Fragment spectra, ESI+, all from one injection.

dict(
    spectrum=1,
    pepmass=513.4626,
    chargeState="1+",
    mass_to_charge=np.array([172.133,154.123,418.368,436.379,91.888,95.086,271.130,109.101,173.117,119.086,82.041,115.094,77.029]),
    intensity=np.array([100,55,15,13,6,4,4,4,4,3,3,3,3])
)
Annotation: Ion C30H61N2O4+, likely [M+NH4]+ of C30H57NO4; structure open. RT = 11.6 min.
Peak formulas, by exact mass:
  95.086: C7H11+
  154.123: C9H16NO+
  172.133: C9H18NO2+
  418.368: C27H48NO2+ (C3H13NO2 lost)
  436.379: C27H50NO3+ (C3H11NO lost)

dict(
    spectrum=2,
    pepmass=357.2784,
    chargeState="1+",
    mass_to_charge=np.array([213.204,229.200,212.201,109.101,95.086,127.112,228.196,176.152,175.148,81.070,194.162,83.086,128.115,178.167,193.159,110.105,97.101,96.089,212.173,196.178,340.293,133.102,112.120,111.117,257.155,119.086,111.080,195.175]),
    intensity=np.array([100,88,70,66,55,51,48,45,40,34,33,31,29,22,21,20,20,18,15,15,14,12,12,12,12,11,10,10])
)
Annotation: Best ion formula, uncertain: C24H37O2+. This scan alone may not settle the call. Some main peaks are unassigned, so the spectrum may be mixed. RT = 11.1 min

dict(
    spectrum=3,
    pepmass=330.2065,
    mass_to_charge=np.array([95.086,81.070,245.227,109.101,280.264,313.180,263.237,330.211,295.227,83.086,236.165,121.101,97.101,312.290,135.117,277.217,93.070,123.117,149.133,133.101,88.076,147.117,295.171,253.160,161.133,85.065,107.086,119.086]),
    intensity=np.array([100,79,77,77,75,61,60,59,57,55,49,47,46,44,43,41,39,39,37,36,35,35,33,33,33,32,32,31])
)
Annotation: Best ion formula, uncertain: C20H28NO3+. RT = 10.2 min.
Peak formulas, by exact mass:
  81.070: C6H9+
  83.086: C6H11+
  85.065: C5H9O+
  88.076: C4H10NO+
  93.070: C7H9+
  95.086: C7H11+
  97.101: C7H13+
  107.086: C8H11+
  109.101: C8H13+
  119.086: C9H11+
  121.101: C9H13+
  123.117: C9H15+
  133.101: C10H13+
  135.117: C10H15+
  147.117: C11H15+
  149.133: C11H17+
  161.133: C12H17+
  236.165: C14H22NO2+ (C6H6O lost)
  253.160: C18H21O+ (C2H7NO2 lost)
  313.180: C20H25O3+ (NH3 lost)

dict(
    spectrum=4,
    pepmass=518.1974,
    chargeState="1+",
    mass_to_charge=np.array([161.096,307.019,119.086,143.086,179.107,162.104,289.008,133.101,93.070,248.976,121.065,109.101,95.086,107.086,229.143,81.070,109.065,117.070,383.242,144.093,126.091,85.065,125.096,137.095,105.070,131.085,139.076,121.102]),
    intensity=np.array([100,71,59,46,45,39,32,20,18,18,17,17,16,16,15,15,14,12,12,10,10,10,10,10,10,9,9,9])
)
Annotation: Fragments with one fitting formula: 143.086 C11H11+, 139.076 C8H11O2+, 133.101 C10H13+, 131.085 C10H11+, 126.091 C7H12NO+, 125.096 C8H13O+, 121.102 C9H13+, 121.065 C8H9O+, 119.086 C9H11+, 117.070 C9H9+, 109.101 C8H13+, 109.065 C7H9O+, 107.086 C8H11+, 105.070 C8H9+, 95.086 C7H11+, 93.070 C7H9+, 85.065 C5H9O+, 81.070 C6H9+. No formula scored well. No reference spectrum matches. RT = 10.6 min

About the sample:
Source given for the study: environmental samples
MS platform: Q Exactive
Study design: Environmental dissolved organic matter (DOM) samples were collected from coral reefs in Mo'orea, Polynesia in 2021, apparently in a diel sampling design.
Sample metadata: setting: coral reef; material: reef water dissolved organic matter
Title: Moorea2021 Diel PearlJam Recharge
Repository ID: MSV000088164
